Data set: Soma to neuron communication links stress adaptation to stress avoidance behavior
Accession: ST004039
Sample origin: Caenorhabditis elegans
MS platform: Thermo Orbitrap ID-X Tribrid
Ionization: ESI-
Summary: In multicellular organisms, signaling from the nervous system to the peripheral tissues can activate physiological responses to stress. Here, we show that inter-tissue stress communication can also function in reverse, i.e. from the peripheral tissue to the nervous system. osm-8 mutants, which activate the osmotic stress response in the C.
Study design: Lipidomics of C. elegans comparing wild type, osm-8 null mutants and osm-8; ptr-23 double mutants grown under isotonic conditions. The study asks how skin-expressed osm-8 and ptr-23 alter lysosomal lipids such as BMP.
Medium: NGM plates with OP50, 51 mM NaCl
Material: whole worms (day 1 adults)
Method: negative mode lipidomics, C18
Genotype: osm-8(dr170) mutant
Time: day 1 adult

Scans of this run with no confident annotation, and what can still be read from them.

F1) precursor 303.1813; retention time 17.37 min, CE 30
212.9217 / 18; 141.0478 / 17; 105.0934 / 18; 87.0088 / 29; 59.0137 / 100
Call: Best ion formula, uncertain: C15H27O6-. The spectrum may be mixed.
Peak assignments: 87.0088 C3H3O3-; 59.0137 C2H3O2-

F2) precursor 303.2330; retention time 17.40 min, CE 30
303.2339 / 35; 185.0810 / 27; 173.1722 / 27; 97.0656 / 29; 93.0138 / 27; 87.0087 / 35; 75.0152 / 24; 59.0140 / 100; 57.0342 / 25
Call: Best ion formula, uncertain: C20H31O2-. Possibly formed in the source. The spectrum may be mixed.
Peak assignments: 303.2339 C20H31O2- (precursor); 97.0656 C6H9O-; 59.0140 C2H3O2-; 57.0342 C3H5O-

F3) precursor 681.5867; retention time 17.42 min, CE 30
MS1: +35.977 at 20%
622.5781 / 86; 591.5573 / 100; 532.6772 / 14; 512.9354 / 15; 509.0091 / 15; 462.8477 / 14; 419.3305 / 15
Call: Likely inorganic or metal-containing ion.

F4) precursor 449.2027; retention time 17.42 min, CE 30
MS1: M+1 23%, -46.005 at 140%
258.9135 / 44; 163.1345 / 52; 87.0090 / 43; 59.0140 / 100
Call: Best ion formula, uncertain: C20H33O11-. This ion alone may not settle the call.
Peak assignments: 163.1345 C8H19O3-; 87.0090 C3H3O3-; 59.0140 C2H3O2-

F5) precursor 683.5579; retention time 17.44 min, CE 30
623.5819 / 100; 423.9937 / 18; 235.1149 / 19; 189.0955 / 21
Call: Likely inorganic or metal-containing ion. This scan alone may not settle the call. The spectrum may be mixed.

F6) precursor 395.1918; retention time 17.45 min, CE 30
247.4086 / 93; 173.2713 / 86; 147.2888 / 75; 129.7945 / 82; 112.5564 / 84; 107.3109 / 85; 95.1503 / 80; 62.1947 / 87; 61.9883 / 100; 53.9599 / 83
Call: Best ion formula, uncertain: C17H31O10-. This ion alone may not settle the call. Much of the strong signal is not assigned to this ion. The spectrum may be mixed.

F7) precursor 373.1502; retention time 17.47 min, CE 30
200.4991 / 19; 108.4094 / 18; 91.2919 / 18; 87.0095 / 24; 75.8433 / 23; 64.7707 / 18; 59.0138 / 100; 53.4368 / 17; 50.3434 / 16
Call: Best ion formula, uncertain: C17H25O9-. This scan alone may not settle the call. Much of the strong signal is not assigned to this ion. The spectrum may be mixed.

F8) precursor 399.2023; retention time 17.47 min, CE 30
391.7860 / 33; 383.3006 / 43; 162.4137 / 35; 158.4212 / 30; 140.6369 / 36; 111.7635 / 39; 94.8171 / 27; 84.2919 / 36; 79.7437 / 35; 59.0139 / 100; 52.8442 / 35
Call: Best ion formula, uncertain: C20H31O8-. Much of the strong signal is not assigned to this ion. The spectrum may be mixed.

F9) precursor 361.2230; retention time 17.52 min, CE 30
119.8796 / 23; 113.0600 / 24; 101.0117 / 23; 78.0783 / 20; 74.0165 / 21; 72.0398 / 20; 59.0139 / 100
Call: The ion is C18H33O7-. This scan alone may not settle the call. The spectrum may be mixed.
Peak assignments: 113.0600 C6H9O2-; 59.0139 C2H3O2-

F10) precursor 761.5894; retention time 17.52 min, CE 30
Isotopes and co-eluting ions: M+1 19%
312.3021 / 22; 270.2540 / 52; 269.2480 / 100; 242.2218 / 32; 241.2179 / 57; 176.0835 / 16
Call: Probably PE 37:0, C42H84NO8P, as [M-H]-. The selected precursor is its M+1 isotope peak.

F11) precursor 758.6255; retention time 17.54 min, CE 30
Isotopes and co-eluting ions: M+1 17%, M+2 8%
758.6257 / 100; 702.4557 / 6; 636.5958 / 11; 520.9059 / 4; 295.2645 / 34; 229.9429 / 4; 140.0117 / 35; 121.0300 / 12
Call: Tentatively the lipid PE-Cer 41:1;O2 (C43H87N2O6P, [M-H]-). The selected precursor is its M+1 isotope peak.

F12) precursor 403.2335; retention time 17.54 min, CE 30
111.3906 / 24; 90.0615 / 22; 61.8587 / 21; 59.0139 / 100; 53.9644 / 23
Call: The ion is C20H35O8-. The spectrum may be mixed.
Peak assignments: 59.0139 C2H3O2-

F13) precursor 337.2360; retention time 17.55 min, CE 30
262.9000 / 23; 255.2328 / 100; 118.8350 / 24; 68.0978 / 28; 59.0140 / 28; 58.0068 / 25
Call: Best ion formula, uncertain: C18H34NaO4-. This ion alone may not settle the call. The spectrum may be mixed.
Peak assignments: 255.2328 C16H31O2-; 59.0140 C2H3O2-

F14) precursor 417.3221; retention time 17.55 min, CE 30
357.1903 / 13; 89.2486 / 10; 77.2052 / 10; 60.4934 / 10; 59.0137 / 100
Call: Best ion formula, uncertain: C23H45O6-. This scan alone may not settle the call. The spectrum may be mixed.
Peak assignments: 59.0137 C2H3O2-

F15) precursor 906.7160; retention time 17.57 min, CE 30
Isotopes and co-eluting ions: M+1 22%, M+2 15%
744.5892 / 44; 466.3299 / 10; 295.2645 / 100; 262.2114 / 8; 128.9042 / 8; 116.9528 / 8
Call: Tentatively the lipid HexCer 42:0;O4 (C48H95NO10, [M+CH3COO]-). The selected precursor is its M+2 isotope peak.

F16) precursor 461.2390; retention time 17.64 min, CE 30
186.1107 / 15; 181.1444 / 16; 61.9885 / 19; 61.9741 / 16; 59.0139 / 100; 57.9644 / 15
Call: Best ion formula, uncertain: C22H37O10-. The spectrum may be mixed.
Peak assignments: 59.0139 C2H3O2-

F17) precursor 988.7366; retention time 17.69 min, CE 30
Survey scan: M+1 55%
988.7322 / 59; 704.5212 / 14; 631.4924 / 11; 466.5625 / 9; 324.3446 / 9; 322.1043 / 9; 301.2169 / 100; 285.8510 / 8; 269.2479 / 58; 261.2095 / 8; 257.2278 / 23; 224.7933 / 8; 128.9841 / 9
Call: Likely formula C58H104NO9P ([M-H]-, ion C58H103NO9P-). Class: Glycerophospholipids.
Peak assignments: 988.7322 C58H103NO9P- (precursor); 301.2169 C20H29O2-; 269.2479 C17H33O2-; 257.2278 C19H29-
Possible structures for C58H104NO9P [M-H]- (probability): CCC=CCC=CCC=CCC=CCC=CCCCC(=O)OC(COC(=O)CCCCCCCCCCCCCCCC)COP(=O)(O)OCCNC(=O)CCCCCCCCCCCCCCC: 0.09; CCC=CCC=CCC=CCC=CCC=CCCCC(=O)OCC(COP(=O)(O)OCCNC(=O)CCCCCCCCCCCCCCC)OC(=O)CCCCCCCCCCCCCCCC: 0.05; none of these: 0.86

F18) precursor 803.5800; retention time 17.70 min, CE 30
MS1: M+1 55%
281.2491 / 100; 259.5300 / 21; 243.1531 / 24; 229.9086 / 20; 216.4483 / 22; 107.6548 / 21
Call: Best ion formula, uncertain: C44H84O10P-.

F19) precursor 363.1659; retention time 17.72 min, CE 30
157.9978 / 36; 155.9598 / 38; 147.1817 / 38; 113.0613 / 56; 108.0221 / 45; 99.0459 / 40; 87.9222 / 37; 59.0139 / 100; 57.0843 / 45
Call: Best ion formula, uncertain: C16H27O9-. This ion alone may not settle the call. The spectrum may be mixed.
Peak assignments: 113.0613 C6H9O2-; 108.0221 C6H4O2-•; 99.0459 C5H7O2-; 59.0139 C2H3O2-

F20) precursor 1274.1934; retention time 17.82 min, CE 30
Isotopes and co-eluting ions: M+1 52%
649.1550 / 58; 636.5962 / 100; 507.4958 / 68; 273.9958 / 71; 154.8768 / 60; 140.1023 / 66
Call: Best ion formula, uncertain: C80H157N2O8-. This ion alone may not settle the call. Much of the strong signal is not assigned to this ion.

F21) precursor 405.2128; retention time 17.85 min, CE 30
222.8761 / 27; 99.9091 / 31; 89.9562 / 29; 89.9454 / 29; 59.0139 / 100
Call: Best ion formula, uncertain: C19H33O9-. The spectrum may be mixed.

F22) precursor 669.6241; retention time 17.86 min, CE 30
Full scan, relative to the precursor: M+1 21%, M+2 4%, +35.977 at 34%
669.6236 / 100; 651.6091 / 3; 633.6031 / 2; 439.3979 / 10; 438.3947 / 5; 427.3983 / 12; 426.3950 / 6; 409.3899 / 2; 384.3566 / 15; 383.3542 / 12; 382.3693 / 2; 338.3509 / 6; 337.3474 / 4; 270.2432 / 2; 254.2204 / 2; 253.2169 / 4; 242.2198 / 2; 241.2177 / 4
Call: Best ion formula, uncertain: C41H82NO5-. The selected precursor is its M+1 isotope peak.

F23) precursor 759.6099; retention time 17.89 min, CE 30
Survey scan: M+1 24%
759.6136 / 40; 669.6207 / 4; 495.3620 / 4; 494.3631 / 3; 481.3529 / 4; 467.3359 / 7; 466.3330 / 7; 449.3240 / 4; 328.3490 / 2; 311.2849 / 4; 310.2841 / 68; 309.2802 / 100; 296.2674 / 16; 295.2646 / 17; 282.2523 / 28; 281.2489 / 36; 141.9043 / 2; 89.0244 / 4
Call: Probably PE O-38:1, C43H86NO7P, as [M-H]-. The selected precursor is its M+1 isotope peak.

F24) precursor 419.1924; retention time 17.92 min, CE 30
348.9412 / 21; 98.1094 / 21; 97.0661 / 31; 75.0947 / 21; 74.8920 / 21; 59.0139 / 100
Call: The ion is C19H31O10-. This scan alone may not settle the call. The spectrum may be mixed.
Peak assignments: 97.0661 C6H9O-; 59.0139 C2H3O2-

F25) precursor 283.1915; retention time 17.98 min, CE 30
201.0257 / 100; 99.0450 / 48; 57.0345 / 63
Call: The ion is C16H27O4-. This scan alone may not settle the call. The spectrum may be mixed.
Peak assignments: 99.0450 C5H7O2-; 57.0345 C3H5O-
